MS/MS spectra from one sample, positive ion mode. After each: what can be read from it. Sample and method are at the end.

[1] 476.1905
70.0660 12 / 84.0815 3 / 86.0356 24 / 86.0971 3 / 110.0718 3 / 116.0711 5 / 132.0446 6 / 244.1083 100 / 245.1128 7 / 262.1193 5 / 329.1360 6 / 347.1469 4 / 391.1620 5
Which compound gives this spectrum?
Ranked ion formulas (unconfirmed): C19H30N3O11+ 0.25. Fragments with one fitting formula: 116.0711 C5H10NO2+, 70.0660 C4H8N+. RT 465 s.

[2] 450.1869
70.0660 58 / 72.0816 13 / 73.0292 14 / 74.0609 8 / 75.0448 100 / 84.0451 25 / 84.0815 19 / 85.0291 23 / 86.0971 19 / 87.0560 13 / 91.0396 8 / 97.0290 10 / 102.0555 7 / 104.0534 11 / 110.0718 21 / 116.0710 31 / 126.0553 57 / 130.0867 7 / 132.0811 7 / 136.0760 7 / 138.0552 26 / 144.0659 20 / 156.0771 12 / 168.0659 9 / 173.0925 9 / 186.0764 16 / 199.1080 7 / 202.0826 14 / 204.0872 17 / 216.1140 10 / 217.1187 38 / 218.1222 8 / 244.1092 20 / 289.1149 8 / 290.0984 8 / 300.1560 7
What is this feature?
Ranked ion formulas (unconfirmed): C21H28N3O8+ 0.26. Fragments with one fitting formula: 173.0925 C7H13N2O3+, 156.0771 C6H10N3O2+, 144.0659 C6H10NO3+, 132.0811 C9H10N+, 116.0710 C5H10NO2+, 102.0555 C4H8NO2+, 97.0290 C5H5O2+, 91.0396 C3H7O3+, 87.0560 C3H7N2O+, 86.0971 C5H12N+, 85.0291 C4H5O2+, 84.0815 C5H10N+, 84.0451 C4H6NO+, 75.0448 C3H7O2+, 74.0609 C3H8NO+, 73.0292 C3H5O2+, 72.0816 C4H10N+, 70.0660 C4H8N+. Possible markers: 86.0971 (leucine or isoleucine immonium), 84.0815 (lysine or pipecolate immonium), 84.0451 (glutamate or glutamine fragment). RT 466 s.

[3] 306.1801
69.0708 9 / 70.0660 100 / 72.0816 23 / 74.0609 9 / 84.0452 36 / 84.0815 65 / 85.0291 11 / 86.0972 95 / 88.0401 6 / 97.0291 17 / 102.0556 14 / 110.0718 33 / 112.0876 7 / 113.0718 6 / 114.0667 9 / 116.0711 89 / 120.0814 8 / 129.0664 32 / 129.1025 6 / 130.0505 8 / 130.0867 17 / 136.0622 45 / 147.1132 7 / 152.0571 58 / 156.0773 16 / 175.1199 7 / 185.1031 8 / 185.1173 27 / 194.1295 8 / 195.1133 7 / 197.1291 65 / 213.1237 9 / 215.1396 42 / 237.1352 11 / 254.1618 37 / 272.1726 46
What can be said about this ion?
Fragments with one fitting formula: 156.0773 C6H10N3O2+, 147.1132 C6H15N2O2+, 130.0505 C5H8NO3+, 129.0664 C5H9N2O2+, 120.0814 C8H10N+, 116.0711 C5H10NO2+, 113.0718 C5H9N2O+, 102.0556 C4H8NO2+, 97.0291 C5H5O2+, 88.0401 C3H6NO2+, 86.0972 C5H12N+, 85.0291 C4H5O2+, 84.0815 C5H10N+, 84.0452 C4H6NO+, 74.0609 C3H8NO+, 72.0816 C4H10N+, 70.0660 C4H8N+, 69.0708 C5H9+. Possible markers: 86.0972 (leucine or isoleucine immonium), 84.0815 (lysine or pipecolate immonium), 84.0452 (glutamate or glutamine fragment). RT 468 s.

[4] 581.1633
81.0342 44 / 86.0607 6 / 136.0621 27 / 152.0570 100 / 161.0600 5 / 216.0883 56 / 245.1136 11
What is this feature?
[M+H]+ of C20H25N10O9P; a weak lead is Nc1nc2c(ncn2C2CC(O)C(COP(=O)(O)OCC3OC(n4cnc5c(N)ncnc54)CC3O)O2)c(=O)[nH]1 or something close to it. Class: Purine nucleotides. RT 469 s.
Annotated peaks: m/z 81.0342 C5H5O+; m/z 86.0607 C4H8NO+; m/z 136.0621 C5H6N5+
Ranked candidates for C20H25N10O9P [M+H]+: Nc1nc2c(ncn2C2CC(O)C(COP(=O)(O)OC3CC(n4cnc5c(N)ncnc54)OC3CO)O2)c(=O)[nH]1 (0.25); Nc1nc2c(ncn2C2CC(O)C(COP(=O)(O)OCC3OC(n4cnc5c(N)ncnc54)CC3O)O2)c(=O)[nH]1 (0.20); Nc1nc2c(ncn2C2CC(OP(=O)(O)OCC3OC(n4cnc5c(N)ncnc54)CC3O)C(CO)O2)c(=O)[nH]1 (0.06); Nc1nc2c(ncn2C2OC(CO)CC2OP(=O)(O)OCC2OC(n3cnc4c(N)ncnc43)CC2O)c(=O)[nH]1 (0.04); other (0.45)

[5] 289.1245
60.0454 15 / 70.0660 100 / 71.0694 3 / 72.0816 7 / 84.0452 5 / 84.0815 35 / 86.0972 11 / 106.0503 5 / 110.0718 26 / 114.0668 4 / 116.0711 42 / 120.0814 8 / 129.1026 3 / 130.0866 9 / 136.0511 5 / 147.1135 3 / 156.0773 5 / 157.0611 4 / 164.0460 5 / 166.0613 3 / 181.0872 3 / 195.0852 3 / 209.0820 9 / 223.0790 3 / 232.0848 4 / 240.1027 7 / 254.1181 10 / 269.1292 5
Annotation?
Fragments with one fitting formula: 106.0503 C3H8NO3+, 86.0972 C5H12N+, 84.0815 C5H10N+, 72.0816 C4H10N+, 70.0660 C4H8N+, 60.0454 C2H6NO+. Possible markers: 84.0815 (lysine or pipecolate immonium), 70.0660 (proline immonium). RT 470 s.

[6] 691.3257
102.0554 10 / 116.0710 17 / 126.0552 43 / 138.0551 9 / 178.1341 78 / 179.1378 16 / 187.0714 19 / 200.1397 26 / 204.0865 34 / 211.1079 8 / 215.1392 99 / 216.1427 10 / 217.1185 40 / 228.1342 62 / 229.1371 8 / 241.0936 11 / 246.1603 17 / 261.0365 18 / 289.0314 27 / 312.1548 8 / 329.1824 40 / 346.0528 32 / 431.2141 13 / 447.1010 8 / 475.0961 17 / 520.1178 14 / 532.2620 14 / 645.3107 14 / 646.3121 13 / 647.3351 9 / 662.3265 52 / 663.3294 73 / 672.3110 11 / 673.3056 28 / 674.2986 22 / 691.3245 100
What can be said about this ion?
Ranked ion formulas (unconfirmed): C26H51N4O17+ 0.41. Mass differences fit NH3 to 674.2986. Fragments with one fitting formula: 116.0710 C5H10NO2+, 102.0554 C4H8NO2+. RT 471 s.

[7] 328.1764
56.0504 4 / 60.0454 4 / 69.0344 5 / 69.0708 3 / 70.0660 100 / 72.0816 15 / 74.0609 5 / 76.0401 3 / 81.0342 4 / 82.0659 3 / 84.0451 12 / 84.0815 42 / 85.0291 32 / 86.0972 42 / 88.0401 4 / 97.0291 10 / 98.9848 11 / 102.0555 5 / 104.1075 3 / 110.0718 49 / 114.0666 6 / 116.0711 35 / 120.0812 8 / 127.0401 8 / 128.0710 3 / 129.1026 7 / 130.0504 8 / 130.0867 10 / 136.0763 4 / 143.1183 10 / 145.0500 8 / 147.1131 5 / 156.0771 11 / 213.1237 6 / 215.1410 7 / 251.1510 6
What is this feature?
Fragments with one fitting formula: 156.0771 C6H10N3O2+, 147.1131 C6H15N2O2+, 130.0504 C5H8NO3+, 127.0401 C6H7O3+, 120.0812 C8H10N+, 116.0711 C5H10NO2+, 97.0291 C5H5O2+, 86.0972 C5H12N+, 85.0291 C4H5O2+, 84.0815 C5H10N+, 84.0451 C4H6NO+, 74.0609 C3H8NO+, 72.0816 C4H10N+, 70.0660 C4H8N+, 69.0344 C4H5O+. Possible markers: 86.0972 (leucine or isoleucine immonium), 84.0815 (lysine or pipecolate immonium), 70.0660 (proline immonium). RT 471 s.

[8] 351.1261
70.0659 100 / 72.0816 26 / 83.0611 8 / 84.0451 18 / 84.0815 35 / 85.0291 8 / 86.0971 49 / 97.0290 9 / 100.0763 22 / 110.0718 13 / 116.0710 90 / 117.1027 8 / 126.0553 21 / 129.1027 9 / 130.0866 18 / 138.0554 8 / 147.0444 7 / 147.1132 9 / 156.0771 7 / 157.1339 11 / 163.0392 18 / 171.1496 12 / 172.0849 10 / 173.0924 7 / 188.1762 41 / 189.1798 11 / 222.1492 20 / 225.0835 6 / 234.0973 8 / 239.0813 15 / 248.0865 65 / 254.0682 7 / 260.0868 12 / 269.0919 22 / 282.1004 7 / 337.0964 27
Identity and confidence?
Fragments with one fitting formula: 173.0924 C7H13N2O3+, 156.0771 C6H10N3O2+, 147.1132 C6H15N2O2+, 117.1027 C5H13N2O+, 116.0710 C5H10NO2+, 100.0763 C5H10NO+, 97.0290 C5H5O2+, 86.0971 C5H12N+, 85.0291 C4H5O2+, 84.0815 C5H10N+, 84.0451 C4H6NO+, 83.0611 C4H7N2+, 72.0816 C4H10N+, 70.0659 C4H8N+. Possible markers: 86.0971 (leucine or isoleucine immonium), 84.0815 (lysine or pipecolate immonium), 84.0451 (glutamate or glutamine fragment). RT 472 s.

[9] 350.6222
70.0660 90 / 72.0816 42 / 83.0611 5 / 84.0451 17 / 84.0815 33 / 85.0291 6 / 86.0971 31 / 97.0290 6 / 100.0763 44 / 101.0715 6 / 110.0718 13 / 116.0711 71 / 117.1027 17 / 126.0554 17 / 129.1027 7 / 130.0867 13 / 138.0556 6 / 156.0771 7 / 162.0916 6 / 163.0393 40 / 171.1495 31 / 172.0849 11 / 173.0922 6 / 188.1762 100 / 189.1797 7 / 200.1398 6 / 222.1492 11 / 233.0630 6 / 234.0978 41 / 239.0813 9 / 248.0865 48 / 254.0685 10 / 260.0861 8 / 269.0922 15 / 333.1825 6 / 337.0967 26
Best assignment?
Fragments with one fitting formula: 117.1027 C5H13N2O+, 116.0711 C5H10NO2+, 101.0715 C4H9N2O+, 100.0763 C5H10NO+, 97.0290 C5H5O2+, 86.0971 C5H12N+, 85.0291 C4H5O2+, 84.0815 C5H10N+, 84.0451 C4H6NO+, 83.0611 C4H7N2+, 72.0816 C4H10N+, 70.0660 C4H8N+. Possible markers: 86.0971 (leucine or isoleucine immonium), 84.0815 (lysine or pipecolate immonium), 84.0451 (glutamate or glutamine fragment). RT 472 s.

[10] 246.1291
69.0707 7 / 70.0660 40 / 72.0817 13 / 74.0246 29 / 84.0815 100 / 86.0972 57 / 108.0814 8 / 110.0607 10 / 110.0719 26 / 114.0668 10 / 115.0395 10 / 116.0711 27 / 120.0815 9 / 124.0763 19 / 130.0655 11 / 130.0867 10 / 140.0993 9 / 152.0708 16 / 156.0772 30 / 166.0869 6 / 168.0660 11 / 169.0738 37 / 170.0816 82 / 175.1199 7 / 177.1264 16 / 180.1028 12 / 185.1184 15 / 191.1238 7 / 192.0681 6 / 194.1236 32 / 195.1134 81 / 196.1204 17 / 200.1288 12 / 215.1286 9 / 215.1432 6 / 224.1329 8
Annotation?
Fragments with one fitting formula: 156.0772 C6H10N3O2+, 116.0711 C5H10NO2+, 110.0607 C6H8NO+, 108.0814 C7H10N+, 86.0972 C5H12N+, 84.0815 C5H10N+, 74.0246 C2H4NO2+, 72.0817 C4H10N+, 70.0660 C4H8N+, 69.0707 C5H9+. Possible markers: 86.0972 (leucine or isoleucine immonium), 84.0815 (lysine or pipecolate immonium), 70.0660 (proline immonium). RT 473 s.

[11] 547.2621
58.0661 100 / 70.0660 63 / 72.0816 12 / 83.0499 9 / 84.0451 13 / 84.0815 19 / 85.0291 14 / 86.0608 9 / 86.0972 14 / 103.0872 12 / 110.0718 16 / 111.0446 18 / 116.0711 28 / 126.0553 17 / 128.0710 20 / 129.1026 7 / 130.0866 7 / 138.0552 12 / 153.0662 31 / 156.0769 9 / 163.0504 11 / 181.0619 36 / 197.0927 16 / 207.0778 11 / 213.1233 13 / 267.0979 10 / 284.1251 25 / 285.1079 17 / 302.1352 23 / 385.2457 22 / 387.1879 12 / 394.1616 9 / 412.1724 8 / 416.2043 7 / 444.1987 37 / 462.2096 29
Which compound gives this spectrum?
Fragments with one fitting formula: 156.0769 C6H10N3O2+, 116.0711 C5H10NO2+, 103.0872 C4H11N2O+, 86.0972 C5H12N+, 86.0608 C4H8NO+, 85.0291 C4H5O2+, 84.0815 C5H10N+, 84.0451 C4H6NO+, 83.0499 C5H7O+, 72.0816 C4H10N+, 70.0660 C4H8N+, 58.0661 C3H8N+. Possible markers: 84.0815 (lysine or pipecolate immonium), 70.0660 (proline immonium). RT 473 s.

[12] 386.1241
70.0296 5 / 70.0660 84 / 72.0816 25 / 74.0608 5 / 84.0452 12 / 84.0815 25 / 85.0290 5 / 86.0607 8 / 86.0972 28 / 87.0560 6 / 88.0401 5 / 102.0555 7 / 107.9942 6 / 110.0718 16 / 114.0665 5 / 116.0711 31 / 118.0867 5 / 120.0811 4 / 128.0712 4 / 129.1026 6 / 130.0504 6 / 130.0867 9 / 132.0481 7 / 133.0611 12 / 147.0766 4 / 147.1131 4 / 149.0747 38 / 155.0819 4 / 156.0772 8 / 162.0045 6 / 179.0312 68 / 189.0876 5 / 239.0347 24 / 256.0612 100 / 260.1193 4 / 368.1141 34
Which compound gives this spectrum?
Ranked ion formulas (unconfirmed): C12H24N3O9S+ 0.38. Mass differences fit H2O to 368.1141. Fragments with one fitting formula: 156.0772 C6H10N3O2+, 130.0504 C5H8NO3+, 116.0711 C5H10NO2+, 102.0555 C4H8NO2+, 88.0401 C3H6NO2+, 87.0560 C3H7N2O+, 86.0972 C5H12N+, 86.0607 C4H8NO+, 84.0815 C5H10N+, 84.0452 C4H6NO+, 74.0608 C3H8NO+, 72.0816 C4H10N+, 70.0660 C4H8N+. Possible markers: 86.0972 (leucine or isoleucine immonium), 84.0815 (lysine or pipecolate immonium), 70.0660 (proline immonium). RT 473 s.

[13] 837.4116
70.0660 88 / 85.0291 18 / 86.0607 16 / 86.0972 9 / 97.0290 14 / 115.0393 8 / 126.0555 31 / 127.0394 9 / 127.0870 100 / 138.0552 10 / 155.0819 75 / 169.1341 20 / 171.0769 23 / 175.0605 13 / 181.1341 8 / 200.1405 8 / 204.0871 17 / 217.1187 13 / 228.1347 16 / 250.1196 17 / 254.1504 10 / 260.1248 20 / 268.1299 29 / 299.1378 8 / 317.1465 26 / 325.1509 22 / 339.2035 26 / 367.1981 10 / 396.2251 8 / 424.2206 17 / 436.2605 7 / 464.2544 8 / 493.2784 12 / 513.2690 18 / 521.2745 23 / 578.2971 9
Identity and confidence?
Fragments with one fitting formula: 171.0769 C7H11N2O3+, 115.0393 C5H7O3+, 97.0290 C5H5O2+, 86.0972 C5H12N+, 86.0607 C4H8NO+, 85.0291 C4H5O2+, 70.0660 C4H8N+. Possible markers: 70.0660 (proline immonium). RT 473 s.

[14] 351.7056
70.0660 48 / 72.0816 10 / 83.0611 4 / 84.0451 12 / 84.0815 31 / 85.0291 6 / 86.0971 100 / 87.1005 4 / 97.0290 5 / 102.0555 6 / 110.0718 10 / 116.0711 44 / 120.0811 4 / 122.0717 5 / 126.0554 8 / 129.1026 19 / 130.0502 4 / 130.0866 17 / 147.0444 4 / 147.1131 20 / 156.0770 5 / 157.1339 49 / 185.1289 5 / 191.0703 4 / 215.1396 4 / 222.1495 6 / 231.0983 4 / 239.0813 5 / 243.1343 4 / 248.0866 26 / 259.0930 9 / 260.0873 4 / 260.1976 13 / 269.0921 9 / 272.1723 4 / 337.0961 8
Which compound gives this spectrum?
Fragments with one fitting formula: 147.1131 C6H15N2O2+, 116.0711 C5H10NO2+, 102.0555 C4H8NO2+, 97.0290 C5H5O2+, 86.0971 C5H12N+, 85.0291 C4H5O2+, 84.0815 C5H10N+, 84.0451 C4H6NO+, 72.0816 C4H10N+, 70.0660 C4H8N+. Possible markers: 86.0971 (leucine or isoleucine immonium), 84.0815 (lysine or pipecolate immonium), 70.0660 (proline immonium). RT 474 s.

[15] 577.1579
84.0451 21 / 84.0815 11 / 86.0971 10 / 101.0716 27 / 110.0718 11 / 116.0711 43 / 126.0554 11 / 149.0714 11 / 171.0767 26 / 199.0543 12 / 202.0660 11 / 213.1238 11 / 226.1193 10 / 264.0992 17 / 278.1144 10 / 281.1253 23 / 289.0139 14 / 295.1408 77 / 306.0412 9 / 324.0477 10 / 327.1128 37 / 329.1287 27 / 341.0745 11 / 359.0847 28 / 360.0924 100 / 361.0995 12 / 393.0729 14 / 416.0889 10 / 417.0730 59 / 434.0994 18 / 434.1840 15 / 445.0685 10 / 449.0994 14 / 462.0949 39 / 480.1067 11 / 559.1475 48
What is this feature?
Ranked ion formulas (unconfirmed): C31H26N2NaO8+ 0.20; C28H25N4O10+ 0.11. Mass differences fit H2O to 559.1475. Fragments with one fitting formula: 171.0767 C7H11N2O3+, 116.0711 C5H10NO2+, 101.0716 C4H9N2O+, 86.0971 C5H12N+, 84.0815 C5H10N+, 84.0451 C4H6NO+. Possible markers: 84.0451 (glutamate or glutamine fragment). RT 474 s.

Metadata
Species: Mus musculus
Acquired on: Q-Exactive
Study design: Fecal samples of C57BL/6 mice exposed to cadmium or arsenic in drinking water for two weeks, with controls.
This injection: medium: drinking water; material: feces; method: nanoLC Q-Exactive positive DDA; time: 2 weeks exposure; strain: C57BL/6
Study: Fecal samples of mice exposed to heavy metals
